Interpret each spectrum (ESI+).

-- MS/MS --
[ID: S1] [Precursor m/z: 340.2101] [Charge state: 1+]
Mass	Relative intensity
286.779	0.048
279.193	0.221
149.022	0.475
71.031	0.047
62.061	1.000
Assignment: Tentative composition C18H30NO5+. Elutes at 16.8 min.
Annotated peaks: 149.022 = C8H5O3+

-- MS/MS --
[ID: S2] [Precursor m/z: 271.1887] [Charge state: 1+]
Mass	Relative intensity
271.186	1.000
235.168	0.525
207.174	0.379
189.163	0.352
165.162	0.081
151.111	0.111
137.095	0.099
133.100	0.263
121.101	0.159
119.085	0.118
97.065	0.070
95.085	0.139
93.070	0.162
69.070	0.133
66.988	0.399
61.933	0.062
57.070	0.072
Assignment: Precursor loses 2 H2O to 235.168, CH2O2 + H2O to 207.174. Small ions: 121.101 C9H13+, 97.065 C6H9O+, 95.085 C7H11+, 93.070 C7H9+, 57.070 C4H9+. Formula: undetermined. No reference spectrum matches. Elutes at 17.0 min.

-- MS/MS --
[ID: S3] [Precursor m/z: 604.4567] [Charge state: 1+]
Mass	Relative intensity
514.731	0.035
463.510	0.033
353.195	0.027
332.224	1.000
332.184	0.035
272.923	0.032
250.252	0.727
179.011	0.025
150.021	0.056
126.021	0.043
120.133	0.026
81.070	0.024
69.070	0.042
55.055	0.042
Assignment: C33H66NO6S+; most likely C33H65NO6S as [M+H]+. No structure assigned. Class: Fatty Acyls. Elutes at 17.2 min.
Annotated peaks: 332.224 = C17H34NO3S+; 250.252 = C17H32N+; 150.021 = C4H8NO3S+; 126.021 = C2H8NO3S+; 69.070 = C5H9+; 55.055 = C4H7+
Candidates for C33H65NO6S [M+H]+, with the chance of each: CC(C)CCCCCCCCCC=CC(O)C(CS(=O)(=O)O)NC(=O)C(O)CCCCCCCCCCCC(C)C (in silico) (0.19); CCCCCCCCCCCCC=CC(O)C(CS(=O)(=O)O)NC(=O)C(O)CCCCCCCCCCCCCC (0.07); something else (0.74)

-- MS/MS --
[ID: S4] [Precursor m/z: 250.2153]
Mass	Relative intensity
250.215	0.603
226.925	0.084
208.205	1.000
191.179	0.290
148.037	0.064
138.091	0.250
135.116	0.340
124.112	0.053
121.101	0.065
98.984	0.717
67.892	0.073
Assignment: Tentative composition C16H28NO+. Elutes at 17.3 min.
Annotated peaks: 250.215 = precursor; 208.205 = C14H26N+ loss of C2H2O; 191.179 = C14H23+ loss of C2H5NO; 138.091 = C8H12NO+; 135.116 = C10H15+; 124.112 = C8H14N+; 121.101 = C9H13+

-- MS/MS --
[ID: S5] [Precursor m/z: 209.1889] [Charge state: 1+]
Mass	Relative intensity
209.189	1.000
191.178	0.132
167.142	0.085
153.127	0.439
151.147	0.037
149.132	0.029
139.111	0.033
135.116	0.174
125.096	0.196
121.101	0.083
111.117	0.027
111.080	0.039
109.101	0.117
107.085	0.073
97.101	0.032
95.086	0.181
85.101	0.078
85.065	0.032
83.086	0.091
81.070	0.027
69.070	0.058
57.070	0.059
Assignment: The ion is C14H25O+. Elutes at 17.4 min.
Annotated peaks: 209.189 = precursor; 191.178 = C14H23+ loss of H2O; 167.142 = C11H19O+ loss of C3H6; 153.127 = C10H17O+ loss of C4H8; 151.147 = C11H19+ loss of C3H6O; 149.132 = C11H17+ loss of C3H8O; 139.111 = C9H15O+ loss of C5H10; 135.116 = C10H15+ loss of C4H10O; 125.096 = C8H13O+ loss of C6H12; 121.101 = C9H13+ loss of C5H12O; 111.117 = C8H15+ loss of C6H10O; 111.080 = C7H11O+ loss of C7H14; 109.101 = C8H13+; 107.085 = C8H11+; 97.101 = C7H13+; 95.086 = C7H11+; 85.101 = C6H13+; 85.065 = C5H9O+; 83.086 = C6H11+; 81.070 = C6H9+; 69.070 = C5H9+; 57.070 = C4H9+
Candidates for C14H26O2 [M+H-H2O]+, with the chance of each: 2,4,7,9-Tetramethyl-5-decyne-4,7-diol, CC(C)CC(C)(O)C#CC(C)(O)CC(C)C (0.30); something else (0.70)

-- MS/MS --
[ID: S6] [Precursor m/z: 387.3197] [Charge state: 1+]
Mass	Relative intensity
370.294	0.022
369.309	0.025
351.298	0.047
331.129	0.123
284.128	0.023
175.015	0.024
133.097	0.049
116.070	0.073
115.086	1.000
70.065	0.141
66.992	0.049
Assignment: Likely 3-hydroxyhexadecanoyl ornithine, CCCCCCCCCCCCCC(O)CC(=O)NC(CCCN)C(=O)O or a close isomer (C21H42N2O4, [M+H]+). Elutes at 17.5 min.
Annotated peaks: 133.097 = C5H13N2O2+; 116.070 = C5H10NO2+; 115.086 = C5H11N2O+; 70.065 = C4H8N+
Candidates for C21H42N2O4 [M+H]+, with the chance of each: 3-hydroxyhexadecanoyl ornithine, CCCCCCCCCCCCCC(O)CC(=O)NC(CCCN)C(=O)O (0.46); something else (0.54)

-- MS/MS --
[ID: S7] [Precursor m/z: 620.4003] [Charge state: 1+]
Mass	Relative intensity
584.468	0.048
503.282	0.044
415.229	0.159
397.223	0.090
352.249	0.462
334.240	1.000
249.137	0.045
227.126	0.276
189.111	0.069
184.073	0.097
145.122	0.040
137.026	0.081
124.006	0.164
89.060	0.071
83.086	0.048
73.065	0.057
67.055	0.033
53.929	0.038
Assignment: Small ions: 89.060 C4H9O2+, 73.065 C4H9O+. Formula: undetermined. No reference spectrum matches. Elutes at 17.5 min.

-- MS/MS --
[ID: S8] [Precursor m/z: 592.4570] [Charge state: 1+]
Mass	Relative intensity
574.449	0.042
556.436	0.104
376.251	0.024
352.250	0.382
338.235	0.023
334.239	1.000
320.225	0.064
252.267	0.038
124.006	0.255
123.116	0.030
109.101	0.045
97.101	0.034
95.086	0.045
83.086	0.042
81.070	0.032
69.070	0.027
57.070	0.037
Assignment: C32H66NO6S+; most likely C32H65NO6S as [M+H]+. No structure assigned. Elutes at 17.6 min.

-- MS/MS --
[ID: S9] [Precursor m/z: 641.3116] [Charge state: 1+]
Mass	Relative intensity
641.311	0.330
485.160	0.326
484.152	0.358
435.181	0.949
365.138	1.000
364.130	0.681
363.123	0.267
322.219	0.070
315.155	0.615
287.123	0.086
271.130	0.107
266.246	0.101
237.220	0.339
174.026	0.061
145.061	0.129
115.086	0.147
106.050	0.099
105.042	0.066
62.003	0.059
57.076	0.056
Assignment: Small ions: 145.061 C5H9N2O3+, 115.086 C5H11N2O+, 106.050 C3H8NO3+. Formula: undetermined. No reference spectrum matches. Elutes at 17.7 min.

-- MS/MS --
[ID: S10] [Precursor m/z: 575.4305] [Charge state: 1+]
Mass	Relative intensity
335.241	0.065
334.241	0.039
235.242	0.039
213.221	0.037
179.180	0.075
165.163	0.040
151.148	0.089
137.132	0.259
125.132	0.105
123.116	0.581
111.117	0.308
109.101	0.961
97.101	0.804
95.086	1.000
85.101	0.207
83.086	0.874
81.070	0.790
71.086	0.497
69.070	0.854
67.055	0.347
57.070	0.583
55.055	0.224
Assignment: Tentative composition C32H63O6S+. This ion alone may not settle the call. Elutes at 17.7 min.
Annotated peaks: 179.180 = C13H23+; 165.163 = C12H21+; 151.148 = C11H19+; 137.132 = C10H17+; 125.132 = C9H17+; 111.117 = C8H15+; 109.101 = C8H13+; 97.101 = C7H13+; 95.086 = C7H11+; 85.101 = C6H13+; 83.086 = C6H11+; 81.070 = C6H9+; 71.086 = C5H11+; 69.070 = C5H9+; 67.055 = C5H7+; 57.070 = C4H9+; 55.055 = C4H7+

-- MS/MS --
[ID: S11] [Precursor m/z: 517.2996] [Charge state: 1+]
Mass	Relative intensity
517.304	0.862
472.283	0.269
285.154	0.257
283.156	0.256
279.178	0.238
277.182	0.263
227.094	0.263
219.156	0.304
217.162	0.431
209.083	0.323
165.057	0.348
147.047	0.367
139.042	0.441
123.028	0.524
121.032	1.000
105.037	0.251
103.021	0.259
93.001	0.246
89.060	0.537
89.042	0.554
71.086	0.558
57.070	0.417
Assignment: Small ions: 89.060 C4H9O2+, 71.086 C5H11+. Formula: undetermined. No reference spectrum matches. Elutes at 17.8 min.

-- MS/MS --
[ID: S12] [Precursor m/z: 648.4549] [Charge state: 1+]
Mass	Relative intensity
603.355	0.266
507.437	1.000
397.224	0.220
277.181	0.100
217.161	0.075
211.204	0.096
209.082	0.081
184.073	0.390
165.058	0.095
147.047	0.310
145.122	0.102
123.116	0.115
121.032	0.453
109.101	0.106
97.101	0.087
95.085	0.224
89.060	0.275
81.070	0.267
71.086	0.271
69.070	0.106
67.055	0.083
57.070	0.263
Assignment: The ion is C34H67NO8P+. Elutes at 17.8 min.

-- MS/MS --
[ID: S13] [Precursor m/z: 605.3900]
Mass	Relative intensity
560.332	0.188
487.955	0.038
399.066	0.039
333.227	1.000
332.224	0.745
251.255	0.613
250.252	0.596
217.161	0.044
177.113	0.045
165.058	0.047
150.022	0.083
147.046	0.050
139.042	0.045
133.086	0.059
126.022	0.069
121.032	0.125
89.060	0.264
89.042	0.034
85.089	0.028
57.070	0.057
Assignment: Small ions: 133.086 C6H13O3+, 89.060 C4H9O2+. Formula: undetermined. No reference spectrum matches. Elutes at 17.8 min.

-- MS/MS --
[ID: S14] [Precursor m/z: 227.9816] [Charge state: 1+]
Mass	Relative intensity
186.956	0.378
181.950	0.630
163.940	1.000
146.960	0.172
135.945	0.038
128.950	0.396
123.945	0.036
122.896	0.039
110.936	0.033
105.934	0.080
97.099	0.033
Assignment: Reads as inorganic or metal-containing ion. Elutes at 18.0 min.

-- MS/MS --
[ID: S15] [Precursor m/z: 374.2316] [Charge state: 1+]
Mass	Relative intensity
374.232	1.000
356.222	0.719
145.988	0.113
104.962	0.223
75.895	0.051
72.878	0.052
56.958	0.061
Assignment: Tentative composition C22H32NO4+. May be an in-source fragment. Elutes at 18.2 min.
Annotated peaks: 374.232 = precursor; 356.222 = C22H30NO3+ loss of H2O

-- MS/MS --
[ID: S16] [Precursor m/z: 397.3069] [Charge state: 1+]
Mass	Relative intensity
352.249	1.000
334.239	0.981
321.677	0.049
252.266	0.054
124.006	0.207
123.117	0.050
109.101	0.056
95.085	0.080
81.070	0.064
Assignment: Small ions: 109.101 C8H13+, 95.085 C7H11+, 81.070 C6H9+. Formula: undetermined. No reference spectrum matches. Elutes at 18.2 min.

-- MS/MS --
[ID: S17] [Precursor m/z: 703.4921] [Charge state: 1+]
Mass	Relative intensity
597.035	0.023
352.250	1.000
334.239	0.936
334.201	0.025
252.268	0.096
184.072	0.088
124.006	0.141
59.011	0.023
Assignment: The ion is C34H75N2O8S2+. This ion alone may not settle the call. Elutes at 18.2 min.

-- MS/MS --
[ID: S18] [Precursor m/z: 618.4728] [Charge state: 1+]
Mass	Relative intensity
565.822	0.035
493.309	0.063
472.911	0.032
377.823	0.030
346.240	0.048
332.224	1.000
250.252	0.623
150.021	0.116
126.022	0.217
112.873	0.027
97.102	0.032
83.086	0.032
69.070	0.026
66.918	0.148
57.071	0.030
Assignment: The ion is C34H68NO6S+. Elutes at 18.2 min.

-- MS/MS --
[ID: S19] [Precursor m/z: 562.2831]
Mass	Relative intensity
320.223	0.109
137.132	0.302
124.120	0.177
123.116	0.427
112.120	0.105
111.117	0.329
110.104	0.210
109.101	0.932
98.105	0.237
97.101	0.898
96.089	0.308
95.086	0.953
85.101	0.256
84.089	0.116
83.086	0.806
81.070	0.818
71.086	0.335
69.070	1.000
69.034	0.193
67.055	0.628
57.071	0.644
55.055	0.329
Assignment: Tentative composition C26H44NO12+. Elutes at 18.3 min.
Annotated peaks: 137.132 = C10H17+; 111.117 = C8H15+; 109.101 = C8H13+; 97.101 = C7H13+; 95.086 = C7H11+; 85.101 = C6H13+; 83.086 = C6H11+; 81.070 = C6H9+; 71.086 = C5H11+; 69.070 = C5H9+; 69.034 = C4H5O+; 67.055 = C5H7+; 57.071 = C4H9+; 55.055 = C4H7+

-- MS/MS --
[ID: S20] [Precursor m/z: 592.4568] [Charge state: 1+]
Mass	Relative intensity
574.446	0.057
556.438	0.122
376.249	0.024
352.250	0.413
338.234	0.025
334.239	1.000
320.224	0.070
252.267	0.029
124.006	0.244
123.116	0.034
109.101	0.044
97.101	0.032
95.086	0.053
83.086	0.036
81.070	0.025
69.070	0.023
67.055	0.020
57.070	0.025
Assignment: C32H66NO6S+; most likely C32H65NO6S as [M+H]+. No structure assigned. Elutes at 18.3 min.

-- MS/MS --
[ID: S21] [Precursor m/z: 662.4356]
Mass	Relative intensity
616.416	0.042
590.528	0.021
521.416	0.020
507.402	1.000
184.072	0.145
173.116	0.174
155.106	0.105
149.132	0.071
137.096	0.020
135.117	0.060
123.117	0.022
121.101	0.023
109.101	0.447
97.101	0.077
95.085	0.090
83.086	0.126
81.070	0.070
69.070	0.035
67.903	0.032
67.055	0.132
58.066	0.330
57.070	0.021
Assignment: C34H65NO9P+; most likely C34H64NO9P as [M+H]+. No structure assigned. Elutes at 18.4 min.
Annotated peaks: 184.072 = C5H15NO4P+; 173.116 = C9H17O3+; 155.106 = C9H15O2+; 149.132 = C11H17+; 135.117 = C10H15+; 109.101 = C8H13+; 97.101 = C7H13+; 95.085 = C7H11+; 83.086 = C6H11+; 81.070 = C6H9+; 67.055 = C5H7+; 58.066 = C3H8N+

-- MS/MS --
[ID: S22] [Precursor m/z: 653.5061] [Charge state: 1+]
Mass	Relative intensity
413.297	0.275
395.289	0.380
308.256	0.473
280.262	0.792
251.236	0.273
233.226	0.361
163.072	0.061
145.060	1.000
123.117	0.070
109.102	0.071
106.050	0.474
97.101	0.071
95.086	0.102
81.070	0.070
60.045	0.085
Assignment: [M+H]+ of C37H68N2O7; a weak lead is CCCCCC=CCCCCCCCC(=O)OC(CCCCCCCC)CCCCCCCC(=O)NCC(=O)NC(CO)C(=O)O or something close to it. Elutes at 18.6 min.
Annotated peaks: 395.289 = C22H39N2O4+; 251.236 = C17H31O+; 233.226 = C17H29+; 163.072 = C5H11N2O4+; 145.060 = C5H9N2O3+; 109.102 = C8H13+; 106.050 = C3H8NO3+; 97.101 = C7H13+; 95.086 = C7H11+; 81.070 = C6H9+; 60.045 = C2H6NO+
Candidates for C37H68N2O7 [M+H]+, with the chance of each: CC(C)CCCCCCCC=CCCC(=O)OC(CCCCCCCCCCCC(C)C)CC(=O)NCC(=O)NC(CO)C(=O)O (0.30); CCCCCC=CCCCCCCCC(=O)OC(CCCCCCCC)CCCCCCCC(=O)NCC(=O)NC(CO)C(=O)O (0.08); something else (0.62)

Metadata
Species: Maribacter aestuarii
Instrument: Q Exactive Plus
Preparation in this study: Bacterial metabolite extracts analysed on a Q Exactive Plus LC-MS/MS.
Setting: Wadden Sea isolate
Material: bacterial metabolite extract
Title: microbeMASST submission MPI Bremen
Tags: Bacteria, Metabolite extract
